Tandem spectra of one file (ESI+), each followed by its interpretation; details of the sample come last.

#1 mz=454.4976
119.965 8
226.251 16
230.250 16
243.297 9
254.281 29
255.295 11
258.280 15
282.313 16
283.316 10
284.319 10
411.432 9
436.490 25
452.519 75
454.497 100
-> Best ion formula, uncertain: C30H64NO+. Elutes at 644 s.

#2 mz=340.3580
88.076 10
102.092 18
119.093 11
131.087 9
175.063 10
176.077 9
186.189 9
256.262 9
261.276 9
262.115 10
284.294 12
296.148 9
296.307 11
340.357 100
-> Best ion formula, uncertain: C22H46NO+. Elutes at 647 s.

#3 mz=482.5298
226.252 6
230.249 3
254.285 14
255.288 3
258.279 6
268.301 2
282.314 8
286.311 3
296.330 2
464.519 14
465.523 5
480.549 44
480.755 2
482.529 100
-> Likely formula C32H67NO ([M+H]+, ion C32H68NO+). Confidence 0.83. Elutes at 665 s.
Fragment ions: 482.529 = C32H68NO+ precursor; 464.519 = C32H66N+; 296.330 = C20H42N+; 286.311 = C18H40NO+; 282.314 = C19H40N+; 268.301 = C18H38N+; 258.279 = C16H36NO+; 254.285 = C17H36N+; 226.252 = C15H32N+
Candidates for C32H67NO [M+H]+, with the chance of each: N-hexadecylhexadecan-1-amine oxide, CCCCCCCCCCCCCCCC[NH+]([O-])CCCCCCCCCCCCCCCC, p=0.26; CCCCCCCCCCCCCCCCCC[NH+]([O-])CCCCCCCCCCCCCC (in silico), p=0.05; something else, p=0.69

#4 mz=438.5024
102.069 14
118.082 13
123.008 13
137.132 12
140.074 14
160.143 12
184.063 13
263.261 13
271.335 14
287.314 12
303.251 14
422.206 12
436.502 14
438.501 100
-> Best ion formula, uncertain: C30H64N+. A better scan would help confirm this. Much of the strong signal is not assigned to this ion. Elutes at 670 s.

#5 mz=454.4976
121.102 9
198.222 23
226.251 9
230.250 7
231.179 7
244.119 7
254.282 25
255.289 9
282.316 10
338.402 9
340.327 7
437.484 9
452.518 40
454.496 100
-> Best ion formula, uncertain: C30H64NO+. A better scan would help confirm this. Elutes at 676 s.

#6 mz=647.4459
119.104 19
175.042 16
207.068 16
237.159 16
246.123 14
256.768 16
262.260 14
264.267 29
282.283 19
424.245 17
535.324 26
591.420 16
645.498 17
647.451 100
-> Best ion formula, uncertain: C36H64NaO8+. This ion alone may not settle the call. Elutes at 678 s.

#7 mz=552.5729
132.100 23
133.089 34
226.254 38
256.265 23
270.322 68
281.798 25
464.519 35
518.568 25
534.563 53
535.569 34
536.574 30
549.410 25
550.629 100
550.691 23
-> Best ion formula, uncertain: C36H74NO2+. Elutes at 685 s.

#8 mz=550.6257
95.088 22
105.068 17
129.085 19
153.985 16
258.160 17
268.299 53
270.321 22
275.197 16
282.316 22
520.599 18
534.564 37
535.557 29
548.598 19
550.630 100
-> Best ion formula, uncertain: C38H80N+. A better scan would help confirm this. Much of the strong signal is not assigned to this ion. Elutes at 692 s.

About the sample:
Species: Pseudomonas aeruginosa
MS platform: maXis
Treatment: no bicarbonate (control)
Strain: PACF09
Study: Bicarbonate and Pseudomonas 3D
Repository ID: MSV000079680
